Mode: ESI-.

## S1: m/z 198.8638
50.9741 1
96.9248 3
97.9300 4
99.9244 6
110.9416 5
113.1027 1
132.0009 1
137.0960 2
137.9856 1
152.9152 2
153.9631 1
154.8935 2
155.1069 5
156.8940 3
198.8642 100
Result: Reads as inorganic or metal-containing ion. Estimated probability 0.80. RT = 3.5 min Energy setting: 21.5.

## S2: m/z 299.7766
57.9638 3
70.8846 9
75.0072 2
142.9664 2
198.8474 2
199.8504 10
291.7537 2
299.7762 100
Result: Reads as inorganic or metal-containing ion. Estimated probability 0.65. RT = 3.5 min Energy setting: 21.5.

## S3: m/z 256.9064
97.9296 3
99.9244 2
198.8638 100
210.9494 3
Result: Reads as inorganic or metal-containing ion. This scan alone may not settle the call. Estimated probability 0.78. RT = 3.5 min Energy setting: 21.5.

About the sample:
Organism or sample type: Solanum lycopersicum
Mass spectrometer: Thermo Q Exactive Plus Orbitrap
Preparation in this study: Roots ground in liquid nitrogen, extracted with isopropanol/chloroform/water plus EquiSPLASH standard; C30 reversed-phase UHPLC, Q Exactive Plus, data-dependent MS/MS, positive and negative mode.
Run details: treatment: control (no waterlogging); method: C30 reversed phase, negative mode; extract: isopropanol/chloroform/methanol lipid extraction; material: roots; strain: Moneymaker
Study: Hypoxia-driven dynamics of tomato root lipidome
